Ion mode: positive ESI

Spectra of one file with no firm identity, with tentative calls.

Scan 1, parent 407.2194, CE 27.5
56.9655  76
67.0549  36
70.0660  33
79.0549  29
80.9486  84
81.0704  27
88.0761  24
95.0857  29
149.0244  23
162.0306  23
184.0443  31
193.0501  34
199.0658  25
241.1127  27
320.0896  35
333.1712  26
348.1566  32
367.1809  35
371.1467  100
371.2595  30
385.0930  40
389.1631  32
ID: Low-mass fragments fit 95.0857 C7H11+, 88.0761 C4H10NO+, 81.0704 C6H9+.

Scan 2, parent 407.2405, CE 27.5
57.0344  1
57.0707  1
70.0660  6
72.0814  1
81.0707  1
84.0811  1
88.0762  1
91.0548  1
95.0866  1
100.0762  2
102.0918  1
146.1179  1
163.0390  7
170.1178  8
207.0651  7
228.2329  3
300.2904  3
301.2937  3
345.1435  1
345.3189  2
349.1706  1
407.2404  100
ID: Low-mass fragments fit 170.1178 C9H16NO2+, 146.1179 C7H16NO2+, 102.0918 C5H12NO+, 100.0762 C5H10NO+, 91.0548 C7H7+, 88.0762 C4H10NO+, 84.0811 C5H10N+, 72.0814 C4H10N+.

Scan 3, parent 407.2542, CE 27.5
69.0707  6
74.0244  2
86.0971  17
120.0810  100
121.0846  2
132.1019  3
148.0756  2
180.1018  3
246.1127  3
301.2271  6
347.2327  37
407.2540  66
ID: C22H35N2O5+; most likely C22H34N2O5 as [M+H]+. No structure assigned. Likely class: Carboxylic acids and derivatives.
Fragment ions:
  69.0707 C5H9+
  86.0971 C5H12N+
  120.0810 C8H10N+
  301.2271 C19H29N2O+
  347.2327 C20H31N2O3+ (loss of C2H4O2)
  407.2540 C22H35N2O5+ precursor

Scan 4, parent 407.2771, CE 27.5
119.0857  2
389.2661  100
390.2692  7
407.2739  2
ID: Losses from the precursor: H2O to 389.2661. Tentative formulas, best first: C22H40NaO5+ (79% of fragment height). The first would be C22H40O5 as [M+Na]+.

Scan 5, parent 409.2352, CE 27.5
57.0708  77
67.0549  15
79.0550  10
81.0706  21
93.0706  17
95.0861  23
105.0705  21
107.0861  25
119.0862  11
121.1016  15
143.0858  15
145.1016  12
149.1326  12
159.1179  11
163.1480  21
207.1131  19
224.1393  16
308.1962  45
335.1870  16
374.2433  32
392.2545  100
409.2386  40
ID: Best ion formula, uncertain: C24H34NaO4+.
Fragment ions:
  57.0708 C4H9+
  67.0549 C5H7+
  79.0550 C6H7+
  81.0706 C6H9+
  93.0706 C7H9+
  95.0861 C7H11+
  105.0705 C8H9+
  107.0861 C8H11+
  119.0862 C9H11+
  121.1016 C9H13+
  143.0858 C11H11+
  145.1016 C11H13+
  149.1326 C11H17+
  159.1179 C12H15+
  163.1480 C12H19+
  409.2386 C24H34NaO4+ precursor
Candidates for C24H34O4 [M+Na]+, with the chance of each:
  Bufalin, CC12CCC(O)CC1CCC1C2CCC2(C)C(c3ccc(=O)oc3)CCC12O 0.34
  none of these 0.66

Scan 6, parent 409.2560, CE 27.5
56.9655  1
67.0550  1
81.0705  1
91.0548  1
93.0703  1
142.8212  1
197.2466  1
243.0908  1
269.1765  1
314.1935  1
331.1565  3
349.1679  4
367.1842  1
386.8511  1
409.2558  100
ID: Low-mass fragments fit 93.0703 C7H9+, 91.0548 C7H7+, 81.0705 C6H9+. Possible markers: 91.0548 (benzyl or tropylium).

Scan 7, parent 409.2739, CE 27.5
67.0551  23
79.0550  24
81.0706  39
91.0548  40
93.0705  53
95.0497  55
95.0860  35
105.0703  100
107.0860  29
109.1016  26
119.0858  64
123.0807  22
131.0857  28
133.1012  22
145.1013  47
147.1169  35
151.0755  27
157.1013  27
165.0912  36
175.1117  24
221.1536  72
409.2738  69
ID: C27H37O3+; most likely C27H36O3 as [M+H]+. No structure assigned. Likely class: Prenol lipids.
Fragment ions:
  67.0551 C5H7+
  79.0550 C6H7+
  81.0706 C6H9+
  91.0548 C7H7+
  93.0705 C7H9+
  95.0497 C6H7O+
  95.0860 C7H11+
  105.0703 C8H9+
  107.0860 C8H11+
  109.1016 C8H13+
  119.0858 C9H11+
  123.0807 C8H11O+
  131.0857 C10H11+
  133.1012 C10H13+
  145.1013 C11H13+
  147.1169 C11H15+
  151.0755 C9H11O2+
  157.1013 C12H13+
  165.0912 C10H13O2+
  175.1117 C12H15O+
  221.1536 C14H21O2+
  409.2738 C27H37O3+ precursor
Candidates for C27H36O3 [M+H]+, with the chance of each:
  Apo-10'-violaxanthal, CC(C=CC=O)=CC=CC=C(C)C=CC=C(C)C=CC12OC1(C)CC(O)CC2(C)C 0.23
  CC(C=CC=O)=CC=CC=C(C)C=CC=C(C)C1C=C2C(C)(C)CC(O)CC2(C)O1 (in silico) 0.05
  CC(=O)CCCC(C)(C)C(=O)C=CC(C)=CC=CC(C)=CC=CC=C(C)C=CC=O 0.03
  none of these 0.69

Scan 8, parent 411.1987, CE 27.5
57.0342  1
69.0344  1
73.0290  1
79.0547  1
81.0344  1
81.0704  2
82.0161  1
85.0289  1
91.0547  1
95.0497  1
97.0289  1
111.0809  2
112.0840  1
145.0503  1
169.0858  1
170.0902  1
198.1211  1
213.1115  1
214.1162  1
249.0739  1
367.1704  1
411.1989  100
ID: Best ion formula, uncertain: C19H32NaO8+.
Fragment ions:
  57.0342 C3H5O+
  69.0344 C4H5O+
  73.0290 C3H5O2+
  79.0547 C6H7+
  81.0344 C5H5O+
  81.0704 C6H9+
  85.0289 C4H5O2+
  91.0547 C7H7+
  95.0497 C6H7O+
  97.0289 C5H5O2+
  111.0809 C7H11O+
  145.0503 C6H9O4+
  169.0858 C9H13O3+
  249.0739 C11H14NaO5+
  411.1989 C19H32NaO8+ precursor

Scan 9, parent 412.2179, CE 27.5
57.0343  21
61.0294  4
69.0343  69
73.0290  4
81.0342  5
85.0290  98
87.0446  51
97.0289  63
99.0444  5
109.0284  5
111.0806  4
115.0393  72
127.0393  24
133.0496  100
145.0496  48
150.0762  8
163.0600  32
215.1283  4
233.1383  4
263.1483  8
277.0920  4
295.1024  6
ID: [M+NH4]+ of C17H30O10; a weak lead is CC(C)=CCCOC1OC(COC2OCC(O)(CO)C2O)C(O)C(O)C1O or something close to it. Likely class: Fatty Acyls.
Fragment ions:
  57.0343 C3H5O+
  61.0294 C2H5O2+
  69.0343 C4H5O+
  73.0290 C3H5O2+
  81.0342 C5H5O+
  85.0290 C4H5O2+
  87.0446 C4H7O2+
  97.0289 C5H5O2+
  99.0444 C5H7O2+
  109.0284 C6H5O2+
  111.0806 C7H11O+
  115.0393 C5H7O3+
  127.0393 C6H7O3+
  133.0496 C5H9O4+
  145.0496 C6H9O4+
  150.0762 C5H12NO4+
  163.0600 C6H11O5+
  215.1283 C11H19O4+
  295.1024 C11H19O9+

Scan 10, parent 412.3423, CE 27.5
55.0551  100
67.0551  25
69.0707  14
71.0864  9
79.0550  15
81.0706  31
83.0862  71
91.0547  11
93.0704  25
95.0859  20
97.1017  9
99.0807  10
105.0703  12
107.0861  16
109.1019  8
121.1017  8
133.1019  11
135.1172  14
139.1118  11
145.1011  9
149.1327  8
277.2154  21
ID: C24H46NO4+; most likely C24H42O4 as [M+NH4]+. No structure assigned.
Fragment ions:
  55.0551 C4H7+
  67.0551 C5H7+
  69.0707 C5H9+
  71.0864 C5H11+
  79.0550 C6H7+
  81.0706 C6H9+
  83.0862 C6H11+
  91.0547 C7H7+
  93.0704 C7H9+
  95.0859 C7H11+
  97.1017 C7H13+
  99.0807 C6H11O+
  105.0703 C8H9+
  107.0861 C8H11+
  109.1019 C8H13+
  121.1017 C9H13+
  133.1019 C10H13+
  135.1172 C10H15+
  139.1118 C9H15O+
  145.1011 C11H13+
  149.1327 C11H17+
Candidates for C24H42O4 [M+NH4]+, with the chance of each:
  CCC=CCCOC(=O)CCCCCCCCCCC(=O)OCCC=CCC (in silico) 0.11
  CCC=CCCOC(=O)CCCCCCCC1OC1CC1OC1CCCCC (in silico) 0.04
  3-Acetoxy-1-propen-1-yl 5-methyleneoctadecanoate, C=C(CCCCCCCCCCCCC)CCCC(=O)OC=CCOC(C)=O 0.03
  none of these 0.82

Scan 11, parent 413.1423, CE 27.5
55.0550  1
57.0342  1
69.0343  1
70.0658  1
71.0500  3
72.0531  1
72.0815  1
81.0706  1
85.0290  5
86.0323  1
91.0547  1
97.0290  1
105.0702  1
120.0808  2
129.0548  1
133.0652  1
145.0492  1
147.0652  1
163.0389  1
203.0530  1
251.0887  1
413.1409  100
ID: Losses from the precursor: C6H10O5 to 251.0887. Low-mass fragments fit 129.0548 C6H9O3+, 120.0808 C8H10N+, 105.0702 C8H9+, 97.0290 C5H5O2+, 91.0547 C7H7+, 85.0290 C4H5O2+, 70.0658 C4H8N+. Possible markers: 120.0808 (phenylalanine immonium).

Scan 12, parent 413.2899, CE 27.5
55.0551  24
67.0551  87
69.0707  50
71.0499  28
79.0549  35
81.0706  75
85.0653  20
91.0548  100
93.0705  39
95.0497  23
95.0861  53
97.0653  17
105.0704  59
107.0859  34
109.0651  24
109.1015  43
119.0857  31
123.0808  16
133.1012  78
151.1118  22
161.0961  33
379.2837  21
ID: C23H41O6+; most likely C23H40O6 as [M+H]+. No structure assigned.
Fragment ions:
  55.0551 C4H7+
  67.0551 C5H7+
  69.0707 C5H9+
  71.0499 C4H7O+
  79.0549 C6H7+
  81.0706 C6H9+
  85.0653 C5H9O+
  91.0548 C7H7+
  93.0705 C7H9+
  95.0497 C6H7O+
  95.0861 C7H11+
  97.0653 C6H9O+
  105.0704 C8H9+
  107.0859 C8H11+
  109.0651 C7H9O+
  109.1015 C8H13+
  119.0857 C9H11+
  123.0808 C8H11O+
  133.1012 C10H13+
  151.1118 C10H15O+
  161.0961 C11H13O+

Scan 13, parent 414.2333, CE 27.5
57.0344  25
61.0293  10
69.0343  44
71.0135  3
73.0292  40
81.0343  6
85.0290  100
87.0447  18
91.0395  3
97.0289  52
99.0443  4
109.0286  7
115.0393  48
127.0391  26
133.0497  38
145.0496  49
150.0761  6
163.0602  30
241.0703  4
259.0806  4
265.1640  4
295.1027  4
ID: [M+NH4]+ of C17H32O10; a weak lead is hexyl 6-O-pentopyranosylhexopyranoside, CCCCCCOC1OC(COC2OCC(O)C(O)C2O)C(O)C(O)C1O or something close to it. Likely class: Fatty Acyls.
Fragment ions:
  57.0344 C3H5O+
  61.0293 C2H5O2+
  69.0343 C4H5O+
  73.0292 C3H5O2+
  81.0343 C5H5O+
  85.0290 C4H5O2+
  87.0447 C4H7O2+
  97.0289 C5H5O2+
  109.0286 C6H5O2+
  115.0393 C5H7O3+
  127.0391 C6H7O3+
  133.0497 C5H9O4+
  145.0496 C6H9O4+
  150.0761 C5H12NO4+
  163.0602 C6H11O5+
Candidates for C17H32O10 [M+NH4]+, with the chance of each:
  hexyl 6-O-pentopyranosylhexopyranoside, CCCCCCOC1OC(COC2OCC(O)C(O)C2O)C(O)C(O)C1O 0.62
  1-Hexanol arabinosylglucoside, CCCCCCOC1OC(COC2OC(CO)C(O)C2O)C(O)C(O)C1O 0.03
  none of these 0.35

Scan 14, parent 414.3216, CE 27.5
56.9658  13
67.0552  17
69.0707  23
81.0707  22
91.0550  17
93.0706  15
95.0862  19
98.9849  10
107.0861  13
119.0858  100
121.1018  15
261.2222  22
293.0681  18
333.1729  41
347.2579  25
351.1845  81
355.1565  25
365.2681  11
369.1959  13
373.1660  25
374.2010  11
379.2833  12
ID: Best ion formula, uncertain: C23H44NO5+.

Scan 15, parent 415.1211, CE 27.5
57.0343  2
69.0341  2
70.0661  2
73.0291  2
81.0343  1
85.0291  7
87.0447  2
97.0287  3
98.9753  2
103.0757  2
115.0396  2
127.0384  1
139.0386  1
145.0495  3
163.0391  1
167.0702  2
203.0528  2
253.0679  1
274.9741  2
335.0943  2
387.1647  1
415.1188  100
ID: Losses from the precursor: C6H10O5 to 253.0679. Low-mass fragments fit 145.0495 C6H9O4+, 115.0396 C5H7O3+, 103.0757 C5H11O2+, 97.0287 C5H5O2+, 87.0447 C4H7O2+.

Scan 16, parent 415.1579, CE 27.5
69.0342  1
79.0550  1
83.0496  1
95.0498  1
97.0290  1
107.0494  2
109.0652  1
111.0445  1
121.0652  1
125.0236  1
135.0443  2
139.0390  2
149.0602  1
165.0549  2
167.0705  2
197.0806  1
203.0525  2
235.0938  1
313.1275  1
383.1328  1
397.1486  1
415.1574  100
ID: Losses from the precursor: H2O to 397.1486, CH4O to 383.1328, C6H12O6 to 235.0938. Low-mass fragments fit 139.0390 C7H7O3+, 125.0236 C6H5O3+, 121.0652 C8H9O+, 111.0445 C6H7O2+, 109.0652 C7H9O+, 107.0494 C7H7O+, 97.0290 C5H5O2+, 95.0498 C6H7O+, 83.0496 C5H7O+. Tentative formulas, best first: C17H28NaO10+ (83% of fragment height).

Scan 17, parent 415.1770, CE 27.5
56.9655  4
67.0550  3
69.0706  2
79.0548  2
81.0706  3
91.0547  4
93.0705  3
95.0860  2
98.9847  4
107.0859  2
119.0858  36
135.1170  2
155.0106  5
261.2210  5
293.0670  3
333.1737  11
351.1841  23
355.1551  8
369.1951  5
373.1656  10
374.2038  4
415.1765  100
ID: Low-mass fragments fit 135.1170 C10H15+, 119.0858 C9H11+, 107.0859 C8H11+, 95.0860 C7H11+, 93.0705 C7H9+, 91.0547 C7H7+, 79.0548 C6H7+.

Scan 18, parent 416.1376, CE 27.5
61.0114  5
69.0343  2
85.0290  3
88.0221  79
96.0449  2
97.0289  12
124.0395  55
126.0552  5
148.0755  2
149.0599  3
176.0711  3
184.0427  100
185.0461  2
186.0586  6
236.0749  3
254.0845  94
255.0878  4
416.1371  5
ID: [M+H]+ of C18H25NO8S; a weak lead is Xylostosidine, C=CC1C(OC2OC(CO)C(O)C(O)C2O)OC=C2C(=O)N3CCSC3CC21 or something close to it. Likely class: Organooxygen compounds.
Fragment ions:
  61.0114 C2H5S+
  88.0221 C3H6NS+
  97.0289 C5H5O2+
  124.0395 C6H6NO2+
  126.0552 C6H8NO2+
  184.0427 C8H10NO2S+
  186.0586 C8H12NO2S+
  254.0845 C12H16NO3S+
  416.1371 C18H26NO8S+ precursor
Candidates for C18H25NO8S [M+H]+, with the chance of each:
  Xylostosidine, C=CC1C(OC2OC(CO)C(O)C(O)C2O)OC=C2C(=O)N3CCSC3CC21 0.60
  none of these 0.40

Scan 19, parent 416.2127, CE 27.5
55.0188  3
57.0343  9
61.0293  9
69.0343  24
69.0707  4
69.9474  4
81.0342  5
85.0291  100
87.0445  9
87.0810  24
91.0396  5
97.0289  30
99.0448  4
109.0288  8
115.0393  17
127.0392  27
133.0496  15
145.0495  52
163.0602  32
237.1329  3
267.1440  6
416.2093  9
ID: [M+NH4]+ of C16H30O11; a weak lead is CCCCOC1OC(CO)C(OC2OC(CO)C(O)C(O)C2O)C(O)C1O or something close to it.
Fragment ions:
  57.0343 C3H5O+
  61.0293 C2H5O2+
  69.0343 C4H5O+
  81.0342 C5H5O+
  85.0291 C4H5O2+
  87.0445 C4H7O2+
  87.0810 C5H11O+
  91.0396 C3H7O3+
  97.0289 C5H5O2+
  99.0448 C5H7O2+
  109.0288 C6H5O2+
  115.0393 C5H7O3+
  127.0392 C6H7O3+
  133.0496 C5H9O4+
  145.0495 C6H9O4+
  163.0602 C6H11O5+
  267.1440 C11H23O7+
  416.2093 C16H34NO11+ precursor
Candidates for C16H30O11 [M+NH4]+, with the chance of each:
  CCCCOC1OC(CO)C(OC2OC(CO)C(O)C(O)C2O)C(O)C1O 0.34
  none of these 0.66

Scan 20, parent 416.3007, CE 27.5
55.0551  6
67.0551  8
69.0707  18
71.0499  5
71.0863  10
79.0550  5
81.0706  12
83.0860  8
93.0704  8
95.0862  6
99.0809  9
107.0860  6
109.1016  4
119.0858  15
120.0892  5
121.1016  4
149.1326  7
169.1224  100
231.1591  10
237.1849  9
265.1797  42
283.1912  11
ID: Best ion formula, uncertain: C22H42NO6+.
Fragment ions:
  55.0551 C4H7+
  67.0551 C5H7+
  69.0707 C5H9+
  71.0499 C4H7O+
  71.0863 C5H11+
  79.0550 C6H7+
  81.0706 C6H9+
  83.0860 C6H11+
  93.0704 C7H9+
  95.0862 C7H11+
  99.0809 C6H11O+
  107.0860 C8H11+
  109.1016 C8H13+
  119.0858 C9H11+
  149.1326 C11H17+
  169.1224 C10H17O2+
  231.1591 C12H23O4+
  237.1849 C15H25O2+
  283.1912 C16H27O4+

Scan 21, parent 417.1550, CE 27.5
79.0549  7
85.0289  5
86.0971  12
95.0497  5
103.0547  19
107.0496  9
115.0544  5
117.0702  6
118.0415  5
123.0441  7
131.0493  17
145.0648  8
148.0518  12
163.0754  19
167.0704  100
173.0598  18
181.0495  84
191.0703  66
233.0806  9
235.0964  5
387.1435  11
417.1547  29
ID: Low-mass fragments fit 145.0648 C10H9O+, 123.0441 C7H7O2+, 117.0702 C9H9+, 115.0544 C9H7+, 107.0496 C7H7O+, 103.0547 C8H7+, 95.0497 C6H7O+, 86.0971 C5H12N+.

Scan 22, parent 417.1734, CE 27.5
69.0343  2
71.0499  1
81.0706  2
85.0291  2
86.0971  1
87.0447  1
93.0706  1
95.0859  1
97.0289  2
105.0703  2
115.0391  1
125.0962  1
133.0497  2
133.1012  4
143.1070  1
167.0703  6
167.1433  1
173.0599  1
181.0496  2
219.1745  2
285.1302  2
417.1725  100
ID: Low-mass fragments fit 167.1433 C11H19O+, 143.1070 C8H15O2+, 133.1012 C10H13+, 133.0497 C5H9O4+, 125.0962 C8H13O+, 115.0391 C5H7O3+, 105.0703 C8H9+, 97.0289 C5H5O2+, 95.0859 C7H11+, 87.0447 C4H7O2+, 86.0971 C5H12N+. Possible markers: 86.0971 (leucine or isoleucine immonium).
